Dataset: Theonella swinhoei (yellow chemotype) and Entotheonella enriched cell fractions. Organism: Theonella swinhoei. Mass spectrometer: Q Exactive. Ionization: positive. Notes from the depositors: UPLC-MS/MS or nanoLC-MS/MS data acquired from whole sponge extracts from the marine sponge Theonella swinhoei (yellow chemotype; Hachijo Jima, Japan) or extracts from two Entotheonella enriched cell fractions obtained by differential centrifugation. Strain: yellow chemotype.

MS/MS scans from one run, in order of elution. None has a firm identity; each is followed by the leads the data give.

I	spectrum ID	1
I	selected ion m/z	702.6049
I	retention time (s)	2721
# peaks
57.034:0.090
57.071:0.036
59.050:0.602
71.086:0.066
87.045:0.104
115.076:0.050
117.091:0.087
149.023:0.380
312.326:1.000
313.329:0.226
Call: By mass alone: 87.045 C4H7O2+, 71.086 C5H11+, 59.050 C3H7O+, 57.034 C3H5O+. No formula scored well. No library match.

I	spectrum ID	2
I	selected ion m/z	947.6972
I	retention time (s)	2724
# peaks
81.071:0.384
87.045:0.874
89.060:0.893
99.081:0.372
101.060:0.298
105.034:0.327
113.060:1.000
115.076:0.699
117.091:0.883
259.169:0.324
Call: By mass alone: 89.060 C4H9O2+, 87.045 C4H7O2+, 81.071 C6H9+. Commonly read as 89.060 (polyethylene glycol unit), though other structures fit. No formula scored well. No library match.

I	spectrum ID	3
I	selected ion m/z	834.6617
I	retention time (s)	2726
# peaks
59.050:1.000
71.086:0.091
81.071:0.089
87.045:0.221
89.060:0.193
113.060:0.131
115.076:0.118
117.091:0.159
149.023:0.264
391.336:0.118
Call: By mass alone: 89.060 C4H9O2+, 87.045 C4H7O2+, 81.071 C6H9+, 71.086 C5H11+, 59.050 C3H7O+. Commonly read as 89.060 (polyethylene glycol unit), though other structures fit. No formula scored well. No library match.

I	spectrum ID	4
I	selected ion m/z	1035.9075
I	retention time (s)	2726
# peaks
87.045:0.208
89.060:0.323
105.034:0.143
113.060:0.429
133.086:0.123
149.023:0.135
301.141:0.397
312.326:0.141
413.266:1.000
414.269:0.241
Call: By mass alone: 89.060 C4H9O2+, 87.045 C4H7O2+. Commonly read as 89.060 (polyethylene glycol unit), though other structures fit. No formula scored well. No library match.

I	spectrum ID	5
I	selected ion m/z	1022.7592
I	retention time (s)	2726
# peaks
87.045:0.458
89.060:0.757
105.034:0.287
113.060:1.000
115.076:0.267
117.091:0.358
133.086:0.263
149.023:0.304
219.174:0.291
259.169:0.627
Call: By mass alone: 89.060 C4H9O2+, 87.045 C4H7O2+. Commonly read as 89.060 (polyethylene glycol unit), though other structures fit. No formula scored well. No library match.

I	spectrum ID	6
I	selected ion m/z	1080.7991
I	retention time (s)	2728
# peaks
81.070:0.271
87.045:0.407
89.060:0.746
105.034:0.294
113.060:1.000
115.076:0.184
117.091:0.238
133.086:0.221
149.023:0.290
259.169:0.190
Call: By mass alone: 89.060 C4H9O2+, 87.045 C4H7O2+. Commonly read as 89.060 (polyethylene glycol unit), though other structures fit. No formula scored well. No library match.

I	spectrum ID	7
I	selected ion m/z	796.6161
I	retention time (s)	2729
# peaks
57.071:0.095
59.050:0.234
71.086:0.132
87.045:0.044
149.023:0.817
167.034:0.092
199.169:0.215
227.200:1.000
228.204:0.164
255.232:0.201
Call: C42H86NO12+; most likely C42H82O12 as [M+NH4]+. No structure assigned. This scan alone may not settle the call.
Ranked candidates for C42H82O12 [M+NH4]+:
  CCCCCCCCCCCC(=O)OCCOCCOCCOCCOCCOCCOCCOCCOCCOC(=O)CCCCCCCCCCC 0.41
  other 0.59
Peak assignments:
  57.071 C4H9+
  59.050 C3H7O+
  71.086 C5H11+
  87.045 C4H7O2+
  167.034 C8H7O4+
  199.169 C12H23O2+
  227.200 C14H27O2+
  255.232 C16H31O2+

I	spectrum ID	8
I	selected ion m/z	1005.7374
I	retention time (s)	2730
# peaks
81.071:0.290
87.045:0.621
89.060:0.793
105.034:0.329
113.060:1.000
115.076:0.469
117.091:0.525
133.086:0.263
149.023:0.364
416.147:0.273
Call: By mass alone: 89.060 C4H9O2+, 87.045 C4H7O2+, 81.071 C6H9+. Commonly read as 89.060 (polyethylene glycol unit), though other structures fit. No formula scored well. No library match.

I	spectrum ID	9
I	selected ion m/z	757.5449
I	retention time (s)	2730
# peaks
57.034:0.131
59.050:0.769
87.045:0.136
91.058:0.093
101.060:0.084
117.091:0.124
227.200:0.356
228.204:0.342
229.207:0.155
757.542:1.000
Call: By mass alone: 87.045 C4H7O2+, 59.050 C3H7O+, 57.034 C3H5O+. No formula scored well. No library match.

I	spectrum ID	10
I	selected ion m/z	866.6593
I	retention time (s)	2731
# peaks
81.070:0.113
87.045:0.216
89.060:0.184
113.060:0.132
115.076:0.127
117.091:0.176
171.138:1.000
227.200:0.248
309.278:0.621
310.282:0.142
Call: Ion formula probably C48H94NNaO8P+. This spectrum alone may not be enough to confirm it.
Peak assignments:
  81.070 C6H9+
  87.045 C4H7O2+
  113.060 C6H9O2+
  115.076 C6H11O2+
  117.091 C6H13O2+
  171.138 C10H19O2+
  227.200 C14H27O2+

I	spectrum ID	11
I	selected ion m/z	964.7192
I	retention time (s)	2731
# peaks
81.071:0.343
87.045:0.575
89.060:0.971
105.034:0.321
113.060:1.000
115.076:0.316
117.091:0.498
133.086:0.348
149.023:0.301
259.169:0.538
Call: By mass alone: 89.060 C4H9O2+, 87.045 C4H7O2+, 81.071 C6H9+. Commonly read as 89.060 (polyethylene glycol unit), though other structures fit. No formula scored well. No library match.

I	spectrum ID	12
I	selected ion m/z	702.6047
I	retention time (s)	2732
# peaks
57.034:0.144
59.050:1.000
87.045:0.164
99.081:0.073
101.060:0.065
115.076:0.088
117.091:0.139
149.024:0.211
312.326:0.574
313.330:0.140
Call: By mass alone: 87.045 C4H7O2+, 59.050 C3H7O+, 57.034 C3H5O+. Tentative formulas, best first: C44H80NO5+ 0.39. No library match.

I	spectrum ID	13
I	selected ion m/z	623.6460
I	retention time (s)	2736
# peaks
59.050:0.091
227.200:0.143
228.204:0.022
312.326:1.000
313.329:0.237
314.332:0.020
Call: Ion formula probably C40H83N2O2+.
Peak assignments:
  59.050 C3H7O+
  227.200 C14H27O2+
  312.326 C20H42NO+

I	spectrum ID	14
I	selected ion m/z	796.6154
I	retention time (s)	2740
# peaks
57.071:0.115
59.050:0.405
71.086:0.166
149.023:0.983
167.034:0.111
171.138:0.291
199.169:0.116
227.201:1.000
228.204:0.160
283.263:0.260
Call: By mass alone: 71.086 C5H11+, 59.050 C3H7O+, 57.071 C4H9+. No formula scored well. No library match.

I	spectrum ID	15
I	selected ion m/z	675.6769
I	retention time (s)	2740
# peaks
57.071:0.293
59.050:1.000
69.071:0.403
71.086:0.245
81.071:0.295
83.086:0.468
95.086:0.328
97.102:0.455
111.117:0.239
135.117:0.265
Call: Ion formula C44H87N2O2+; adduct and structure open. This scan alone may not settle the call.
Peak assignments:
  57.071 C4H9+
  59.050 C3H7O+
  69.071 C5H9+
  71.086 C5H11+
  81.071 C6H9+
  83.086 C6H11+
  95.086 C7H11+
  97.102 C7H13+
  111.117 C8H15+
  135.117 C10H15+

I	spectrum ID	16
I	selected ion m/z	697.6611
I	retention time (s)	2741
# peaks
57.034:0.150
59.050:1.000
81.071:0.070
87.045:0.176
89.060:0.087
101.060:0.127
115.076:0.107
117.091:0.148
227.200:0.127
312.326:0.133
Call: By mass alone: 89.060 C4H9O2+, 87.045 C4H7O2+, 81.071 C6H9+, 59.050 C3H7O+, 57.034 C3H5O+. Tentative formulas, best first: C46H85N2O2+ 0.31. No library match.

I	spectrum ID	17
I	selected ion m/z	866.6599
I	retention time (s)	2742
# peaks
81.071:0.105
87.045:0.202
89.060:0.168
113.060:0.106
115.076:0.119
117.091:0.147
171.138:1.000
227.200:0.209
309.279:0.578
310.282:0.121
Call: By mass alone: 89.060 C4H9O2+, 87.045 C4H7O2+, 81.071 C6H9+. Commonly read as 89.060 (polyethylene glycol unit), though other structures fit. No formula scored well. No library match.

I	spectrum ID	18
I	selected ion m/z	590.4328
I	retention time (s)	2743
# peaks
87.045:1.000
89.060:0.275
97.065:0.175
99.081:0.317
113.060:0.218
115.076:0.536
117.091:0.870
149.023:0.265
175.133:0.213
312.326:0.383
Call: By mass alone: 89.060 C4H9O2+, 87.045 C4H7O2+. Commonly read as 89.060 (polyethylene glycol unit), though other structures fit. No formula scored well. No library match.

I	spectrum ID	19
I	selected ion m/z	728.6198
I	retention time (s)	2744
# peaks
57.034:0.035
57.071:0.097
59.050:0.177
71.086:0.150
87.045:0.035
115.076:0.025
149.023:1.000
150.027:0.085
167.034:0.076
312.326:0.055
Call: By mass alone: 71.086 C5H11+, 59.050 C3H7O+, 57.071 C4H9+. No formula scored well. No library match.

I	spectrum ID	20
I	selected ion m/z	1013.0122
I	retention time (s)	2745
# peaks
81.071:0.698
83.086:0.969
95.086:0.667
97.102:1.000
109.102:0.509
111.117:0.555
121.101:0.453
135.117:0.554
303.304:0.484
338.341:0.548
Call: By mass alone: 111.117 C8H15+, 97.102 C7H13+, 83.086 C6H11+, 81.071 C6H9+. No formula scored well. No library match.

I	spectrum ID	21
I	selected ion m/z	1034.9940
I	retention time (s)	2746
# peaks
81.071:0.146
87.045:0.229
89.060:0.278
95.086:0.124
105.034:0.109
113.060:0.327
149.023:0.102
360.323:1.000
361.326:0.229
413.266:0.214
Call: By mass alone: 89.060 C4H9O2+, 87.045 C4H7O2+, 81.071 C6H9+. Commonly read as 89.060 (polyethylene glycol unit), though other structures fit. No formula scored well. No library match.

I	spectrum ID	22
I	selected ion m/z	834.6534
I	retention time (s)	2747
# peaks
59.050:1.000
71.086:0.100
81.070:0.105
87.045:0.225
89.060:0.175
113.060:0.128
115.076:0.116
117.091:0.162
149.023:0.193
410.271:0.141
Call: By mass alone: 89.060 C4H9O2+, 87.045 C4H7O2+, 81.070 C6H9+, 71.086 C5H11+, 59.050 C3H7O+. Commonly read as 89.060 (polyethylene glycol unit), though other structures fit. No formula scored well. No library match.

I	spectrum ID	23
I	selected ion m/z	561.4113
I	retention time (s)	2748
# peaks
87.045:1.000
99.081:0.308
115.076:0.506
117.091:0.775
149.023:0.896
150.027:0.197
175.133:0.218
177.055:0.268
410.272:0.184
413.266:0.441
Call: By mass alone: 87.045 C4H7O2+. No formula scored well. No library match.

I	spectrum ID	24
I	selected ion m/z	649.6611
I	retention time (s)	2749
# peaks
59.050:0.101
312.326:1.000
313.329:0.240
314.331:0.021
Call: By mass alone: 59.050 C3H7O+. Tentative formulas, best first: C42H85N2O2+ 0.18. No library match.

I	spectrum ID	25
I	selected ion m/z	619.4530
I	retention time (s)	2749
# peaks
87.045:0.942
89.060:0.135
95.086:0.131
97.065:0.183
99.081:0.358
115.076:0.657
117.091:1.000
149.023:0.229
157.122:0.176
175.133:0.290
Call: By mass alone: 89.060 C4H9O2+, 87.045 C4H7O2+. No formula scored well. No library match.

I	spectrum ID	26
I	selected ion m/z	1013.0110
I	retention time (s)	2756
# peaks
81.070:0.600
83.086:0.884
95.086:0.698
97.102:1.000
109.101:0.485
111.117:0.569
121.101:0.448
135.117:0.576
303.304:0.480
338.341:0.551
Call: By mass alone: 111.117 C8H15+, 97.102 C7H13+, 83.086 C6H11+. No formula scored well. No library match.

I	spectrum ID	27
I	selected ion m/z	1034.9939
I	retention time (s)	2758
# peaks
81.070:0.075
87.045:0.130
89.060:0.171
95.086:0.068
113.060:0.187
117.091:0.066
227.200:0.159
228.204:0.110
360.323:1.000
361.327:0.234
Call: By mass alone: 89.060 C4H9O2+, 87.045 C4H7O2+. Commonly read as 89.060 (polyethylene glycol unit), though other structures fit. No formula scored well. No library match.

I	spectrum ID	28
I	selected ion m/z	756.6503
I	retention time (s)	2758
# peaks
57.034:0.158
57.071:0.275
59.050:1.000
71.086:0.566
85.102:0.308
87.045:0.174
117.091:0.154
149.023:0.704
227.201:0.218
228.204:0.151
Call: By mass alone: 87.045 C4H7O2+, 85.102 C6H13+, 71.086 C5H11+, 59.050 C3H7O+, 57.071 C4H9+, 57.034 C3H5O+. No formula scored well. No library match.

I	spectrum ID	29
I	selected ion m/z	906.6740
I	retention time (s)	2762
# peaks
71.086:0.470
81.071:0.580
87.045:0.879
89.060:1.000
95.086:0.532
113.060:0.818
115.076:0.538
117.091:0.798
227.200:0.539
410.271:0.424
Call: By mass alone: 89.060 C4H9O2+, 87.045 C4H7O2+, 81.071 C6H9+, 71.086 C5H11+. Commonly read as 89.060 (polyethylene glycol unit), though other structures fit. No formula scored well. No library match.

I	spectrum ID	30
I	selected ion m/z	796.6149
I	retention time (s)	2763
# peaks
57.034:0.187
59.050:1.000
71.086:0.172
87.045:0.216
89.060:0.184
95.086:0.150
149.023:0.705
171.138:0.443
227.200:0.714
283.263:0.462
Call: Ion formula probably C42H86NO12+. This spectrum alone may not be enough to confirm it.
Ranked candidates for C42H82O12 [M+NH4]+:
  CCCCCCCCCCCC(=O)OCCOCCOCCOCCOCCOCCOCCOCCOCCOC(=O)CCCCCCCCCCC 0.35
  other 0.65
Peak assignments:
  57.034 C3H5O+
  59.050 C3H7O+
  71.086 C5H11+
  87.045 C4H7O2+
  95.086 C7H11+
  171.138 C10H19O2+
  227.200 C14H27O2+
  283.263 C18H35O2+
